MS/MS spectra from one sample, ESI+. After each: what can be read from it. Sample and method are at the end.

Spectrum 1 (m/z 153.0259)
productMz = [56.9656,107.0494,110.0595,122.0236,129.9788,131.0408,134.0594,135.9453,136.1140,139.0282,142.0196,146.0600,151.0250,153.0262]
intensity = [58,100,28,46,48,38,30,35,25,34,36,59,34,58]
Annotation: By mass alone: 107.0494 C7H7O+. tR 1.5 min.

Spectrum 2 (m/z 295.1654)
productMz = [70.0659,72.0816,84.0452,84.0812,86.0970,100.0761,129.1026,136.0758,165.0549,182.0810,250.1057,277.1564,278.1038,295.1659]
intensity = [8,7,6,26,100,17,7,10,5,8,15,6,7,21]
annotation = ["C4H8N+","C4H10N+","C4H6NO+","C5H10N+","C5H12N+","C5H10NO+","C6H13N2O+","C8H10NO+","C9H9O3+","C9H12NO3+","","","","precursor"]
Annotation: Tentatively H-Leu-Tyr-OH, CC(C)CC(N)C(=O)NC(Cc1ccc(O)cc1)C(=O)O or a related isomer (C15H22N2O4, [M+H]+). Likely class: Carboxylic acids and derivatives. (p = 0.51). tR 1.2 min.
Possible structures for C15H22N2O4 [M+H]+ (probability): 51% H-Leu-Tyr-OH, CC(C)CC(N)C(=O)NC(Cc1ccc(O)cc1)C(=O)O; 11% Ile-Tyr, CCC(C)C(N)C(=O)NC(Cc1ccc(O)cc1)C(=O)O; 38% not listed

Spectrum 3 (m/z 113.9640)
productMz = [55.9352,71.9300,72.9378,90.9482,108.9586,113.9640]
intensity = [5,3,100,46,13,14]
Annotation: Probably not a sample metabolite as such: iron adduct ion, FeC2H4NO+. (p = 0.97). tR 1.7 min.

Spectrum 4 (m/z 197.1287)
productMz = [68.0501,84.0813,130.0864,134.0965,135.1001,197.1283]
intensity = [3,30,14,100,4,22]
annotation = ["","C5H10N+","C6H12NO2+ from *CCCCC(N)C(=O)O","C9H12N+ loss of CH5NO2","","precursor"]
Annotation: Likely alpha-Amino-1H-pyrrole-1-hexanoic acid, NC(CCCCn1cccc1)C(=O)O (C10H16N2O2, [M+H]+). Likely class: Carboxylic acids and derivatives. (p = 0.72). tR 1.3 min.
Possible structures for C10H16N2O2 [M+H]+ (probability): 72% alpha-Amino-1H-pyrrole-1-hexanoic acid, NC(CCCCn1cccc1)C(=O)O; 28% not listed

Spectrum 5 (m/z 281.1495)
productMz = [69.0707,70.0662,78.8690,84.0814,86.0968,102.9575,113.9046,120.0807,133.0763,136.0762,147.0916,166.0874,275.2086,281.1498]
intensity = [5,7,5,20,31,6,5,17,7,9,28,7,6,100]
annotation = ["C5H9+","C4H8N+","","C5H10N+","C5H12N+","","","C8H10N+","C8H9N2+","C8H10NO+","C9H11N2+","C9H12NO2+","","precursor"]
Annotation: The ion is C14H21N2O4+. A better scan would help confirm this. (p = 0.92). tR 1.2 min.

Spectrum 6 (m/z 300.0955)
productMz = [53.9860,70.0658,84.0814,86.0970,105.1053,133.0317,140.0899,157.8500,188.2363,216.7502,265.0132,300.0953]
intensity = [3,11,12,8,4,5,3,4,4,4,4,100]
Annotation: By mass alone: 86.0970 C5H12N+, 84.0814 C5H10N+, 70.0658 C4H8N+. Possible markers: 86.0970 (leucine or isoleucine immonium), 84.0814 (lysine or pipecolate immonium), 70.0658 (proline immonium). tR 1.3 min.

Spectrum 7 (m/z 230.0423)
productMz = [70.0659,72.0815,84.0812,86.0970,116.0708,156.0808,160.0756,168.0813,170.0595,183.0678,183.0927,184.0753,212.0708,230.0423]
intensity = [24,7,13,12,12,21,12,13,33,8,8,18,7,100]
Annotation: By mass alone: 116.0708 C5H10NO2+, 72.0815 C4H10N+. tR 1.4 min.

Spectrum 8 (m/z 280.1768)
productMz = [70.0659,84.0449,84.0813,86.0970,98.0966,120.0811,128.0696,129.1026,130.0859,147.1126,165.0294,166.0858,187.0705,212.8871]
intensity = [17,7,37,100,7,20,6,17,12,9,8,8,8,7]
annotation = ["C4H8N+","C4H6NO+","C5H10N+","C5H12N+","C6H12N+","C8H10N+","","C6H13N2O+","C6H12NO2+","C6H15N2O2+","","C9H12NO2+","",""]
Annotation: Best ion formula, uncertain: C13H22N5O2+. A better scan would help confirm this. (p = 0.76). tR 1.1 min.
Possible structures for C13H21N5O2 [M+H]+ (probability): 10% Etamiphylline, CCN(CC)CCn1cnc2c1c(=O)n(C)c(=O)n2C; 90% not listed

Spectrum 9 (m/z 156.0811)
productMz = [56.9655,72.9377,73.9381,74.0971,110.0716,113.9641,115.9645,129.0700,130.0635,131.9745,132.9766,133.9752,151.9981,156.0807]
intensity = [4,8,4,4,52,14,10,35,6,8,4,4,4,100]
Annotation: Best ion formula, uncertain: C11H10N+. tR 1.3 min.

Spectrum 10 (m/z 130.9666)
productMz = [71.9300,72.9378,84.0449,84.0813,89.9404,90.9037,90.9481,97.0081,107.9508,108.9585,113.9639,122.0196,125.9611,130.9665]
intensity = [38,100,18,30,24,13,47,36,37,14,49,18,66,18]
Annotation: Likely inorganic or metal-containing ion. (p = 0.80). tR 1.3 min.

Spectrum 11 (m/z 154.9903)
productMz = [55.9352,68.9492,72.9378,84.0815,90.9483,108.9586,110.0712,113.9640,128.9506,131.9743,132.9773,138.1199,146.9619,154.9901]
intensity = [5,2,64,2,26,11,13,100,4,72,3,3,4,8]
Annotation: Likely inorganic or metal-containing ion. (p = 0.80). tR 1.7 min.

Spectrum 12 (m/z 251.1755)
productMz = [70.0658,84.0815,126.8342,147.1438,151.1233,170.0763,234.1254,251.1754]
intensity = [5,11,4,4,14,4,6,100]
annotation = ["C4H8N+","C5H10N+","","","C9H15N2+","","","precursor"]
Annotation: Best ion formula, uncertain: C14H23N2O2+. A better scan would help confirm this. (p = 0.87). tR 1.8 min.

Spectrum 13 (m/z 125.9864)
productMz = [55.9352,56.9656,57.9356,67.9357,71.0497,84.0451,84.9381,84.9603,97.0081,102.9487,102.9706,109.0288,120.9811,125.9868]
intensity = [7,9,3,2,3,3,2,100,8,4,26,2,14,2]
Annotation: Probably not a sample metabolite as such: calcium adduct ion, CaC3H4NO2+. (p = 0.65). tR 1.5 min.

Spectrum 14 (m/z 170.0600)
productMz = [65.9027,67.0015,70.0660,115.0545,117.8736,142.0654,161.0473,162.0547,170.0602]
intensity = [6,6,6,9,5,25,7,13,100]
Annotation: The ion is C11H8NO+. tR 1.4 min.

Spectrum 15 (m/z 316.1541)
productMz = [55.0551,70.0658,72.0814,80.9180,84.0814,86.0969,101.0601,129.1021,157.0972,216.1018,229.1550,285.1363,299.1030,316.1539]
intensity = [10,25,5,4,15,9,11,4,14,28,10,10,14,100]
annotation = ["C4H7+","C4H8N+","C4H10N+","","C5H10N+","C5H12N+","C5H9O2+","","","C13H14NO2+","","C17H19NO3+•","","precursor"]
Annotation: The ion is C18H22NO4+. A better scan would help confirm this. (p = 0.96). tR 1.1 min.

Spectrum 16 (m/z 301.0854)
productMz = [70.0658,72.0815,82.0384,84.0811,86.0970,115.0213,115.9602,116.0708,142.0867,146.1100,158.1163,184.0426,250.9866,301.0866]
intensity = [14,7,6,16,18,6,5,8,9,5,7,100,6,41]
annotation = ["C4H8N+","C4H10N+","","C5H10N+","C5H12N+","C5H7OS+","","C5H10NO2+","C7H12NO2+","","","C8H10NO2S+","","precursor"]
Annotation: Best ion formula, uncertain: C12H17N2O5S+. (p = 0.79). tR 1.6 min.

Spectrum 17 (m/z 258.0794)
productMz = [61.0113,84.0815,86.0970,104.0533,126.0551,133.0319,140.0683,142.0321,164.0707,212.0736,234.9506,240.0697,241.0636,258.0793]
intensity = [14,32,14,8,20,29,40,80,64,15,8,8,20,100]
annotation = ["C2H5S+","C5H10N+","C5H12N+","C4H10NS+","C6H8NO2+","C5H9O2S+","","C6H8NOS+","C9H10NO2+ loss of C2H6O2S","C10H14NO2S+ loss of CH2O2","","C11H14NO3S+ loss of H2O","","precursor"]
Annotation: Likely formula C11H15NO4S ([M+H]+, ion C11H16NO4S+). Likely class: Carboxylic acids and derivatives. A better scan would help confirm this. (p = 0.83). tR 1.2 min.

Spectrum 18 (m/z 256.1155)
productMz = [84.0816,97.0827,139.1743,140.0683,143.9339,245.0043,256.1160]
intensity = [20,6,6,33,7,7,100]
annotation = ["C5H10N+","","","C5H11NNaO2+","","","precursor"]
Annotation: Best ion formula, uncertain: C10H19NNaO5+. A better scan would help confirm this. (p = 0.80). tR 1.6 min.

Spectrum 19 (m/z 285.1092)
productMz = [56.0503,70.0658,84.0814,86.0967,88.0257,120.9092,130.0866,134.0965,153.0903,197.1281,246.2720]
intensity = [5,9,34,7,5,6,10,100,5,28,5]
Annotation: By mass alone: 134.0965 C9H12N+, 130.0866 C6H12NO2+, 86.0967 C5H12N+, 84.0814 C5H10N+, 70.0658 C4H8N+. Possible markers: 84.0814 (lysine or pipecolate immonium). tR 1.7 min.

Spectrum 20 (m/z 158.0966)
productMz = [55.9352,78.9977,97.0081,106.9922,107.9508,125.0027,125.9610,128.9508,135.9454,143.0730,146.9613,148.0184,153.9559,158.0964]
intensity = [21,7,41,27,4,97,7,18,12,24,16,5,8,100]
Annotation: The ion is C11H12N+. Possibly formed in the source. Some main peaks are unassigned, so the spectrum may be mixed. tR 1.8 min.

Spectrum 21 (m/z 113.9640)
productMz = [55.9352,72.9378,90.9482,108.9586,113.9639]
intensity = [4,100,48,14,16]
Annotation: Probably not a sample metabolite as such: iron adduct ion, FeC2H4NO+. (p = 0.97). tR 1.2 min.

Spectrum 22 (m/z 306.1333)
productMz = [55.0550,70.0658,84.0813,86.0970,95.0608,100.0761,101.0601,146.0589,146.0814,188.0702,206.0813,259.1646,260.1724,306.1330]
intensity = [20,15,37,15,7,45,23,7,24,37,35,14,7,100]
annotation = ["C4H7+","C4H8N+","C5H10N+","C5H12N+","","C5H10NO+","C5H9O2+","","C6H12NO3+","C11H10NO2+","C11H12NO3+","","","precursor"]
Annotation: Best ion formula, uncertain: C16H20NO5+. (p = 0.70). tR 1.1 min.

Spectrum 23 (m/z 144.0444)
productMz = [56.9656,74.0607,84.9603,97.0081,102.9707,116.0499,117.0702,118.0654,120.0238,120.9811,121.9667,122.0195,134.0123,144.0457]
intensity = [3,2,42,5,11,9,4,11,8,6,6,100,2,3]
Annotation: Best ion formula, uncertain: C9H6NO+. A better scan would help confirm this. Some main peaks are unassigned, so the spectrum may be mixed. tR 1.4 min.

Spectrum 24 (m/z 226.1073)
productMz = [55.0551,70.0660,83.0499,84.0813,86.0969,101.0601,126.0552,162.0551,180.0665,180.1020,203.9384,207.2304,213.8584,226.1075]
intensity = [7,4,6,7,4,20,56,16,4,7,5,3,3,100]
annotation = ["C4H7+","C4H8N+","C5H7O+","C5H10N+","C5H12N+","C5H9O2+","C6H8NO2+","C9H8NO2+ loss of C2H8O2","C9H10NO3+ loss of C2H6O","C10H14NO2+ loss of CH2O2","","","","precursor"]
Annotation: Likely formula C11H15NO4 ([M+H]+, ion C11H16NO4+). (p = 0.70). tR 1.6 min.

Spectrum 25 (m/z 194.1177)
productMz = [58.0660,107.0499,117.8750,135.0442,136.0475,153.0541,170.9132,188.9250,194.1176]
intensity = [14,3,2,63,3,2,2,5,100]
annotation = ["C3H8N+","C7H7O+ loss of C4H9NO","","C8H7O2+ loss of C3H9N","","","","","precursor"]
Annotation: [M]+ of C11H16NO2; best candidate, uncertain: (4-carboxyphenyl)methyl-trimethylazanium, C[N+](C)(C)Cc1ccc(C(=O)O)cc1. (p = 0.57). tR 1.7 min.
Possible structures for C11H16NO2 [M]+ (probability): 57% (4-carboxyphenyl)methyl-trimethylazanium, C[N+](C)(C)Cc1ccc(C(=O)O)cc1; 6% (3-carboxyphenyl)methyl-trimethylazanium, C[N+](C)(C)Cc1cccc(C(=O)O)c1; 37% not listed

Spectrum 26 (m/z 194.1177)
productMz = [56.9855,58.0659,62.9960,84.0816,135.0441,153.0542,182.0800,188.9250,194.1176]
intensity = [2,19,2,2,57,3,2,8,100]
annotation = ["","C3H8N+","","C5H10N+","C8H7O2+ loss of C3H9N","","","","precursor"]
Annotation: Tentatively (4-carboxyphenyl)methyl-trimethylazanium, C[N+](C)(C)Cc1ccc(C(=O)O)cc1 or a related isomer (C11H16NO2, [M]+). (p = 0.51). tR 1.2 min.
Possible structures for C11H16NO2 [M]+ (probability): 38% (4-carboxyphenyl)methyl-trimethylazanium, C[N+](C)(C)Cc1ccc(C(=O)O)cc1; 3% (3-carboxyphenyl)methyl-trimethylazanium, C[N+](C)(C)Cc1cccc(C(=O)O)c1; 59% not listed

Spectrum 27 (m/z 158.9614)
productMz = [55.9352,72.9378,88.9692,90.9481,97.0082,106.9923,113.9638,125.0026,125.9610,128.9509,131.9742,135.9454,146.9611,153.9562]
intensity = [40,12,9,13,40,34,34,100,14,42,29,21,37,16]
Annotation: Likely inorganic or metal-containing ion. (p = 0.80). tR 1.3 min.

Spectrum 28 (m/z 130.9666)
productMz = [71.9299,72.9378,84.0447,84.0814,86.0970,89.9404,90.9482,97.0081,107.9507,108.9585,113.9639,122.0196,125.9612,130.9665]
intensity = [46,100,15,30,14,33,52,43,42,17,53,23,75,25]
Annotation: Likely inorganic or metal-containing ion. (p = 0.80). tR 1.8 min.

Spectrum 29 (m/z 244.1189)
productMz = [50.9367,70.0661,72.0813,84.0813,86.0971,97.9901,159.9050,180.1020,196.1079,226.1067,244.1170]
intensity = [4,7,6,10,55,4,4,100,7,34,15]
annotation = ["","C4H8N+","C4H10N+","C5H10N+","C5H12N+","","","C10H14NO2+ loss of CH2O2 + H2O","","","precursor"]
Annotation: Likely formula C11H17NO5 ([M+H]+, ion C11H18NO5+). (p = 0.78). tR 1.6 min.

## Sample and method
Sample origin: Rattus norvegicus
Instrument: Q Exactive
Material: feces
Method: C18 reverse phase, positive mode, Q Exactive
Latitude and longitude as deposited: 42.06 N, 87.67 W
Strain: Sprague Dawley
Time: time point 1
Treatment: control diet
Extract: methanol-water methanol-water (1:1)
Study: ONR Primary - Stool and Plasma
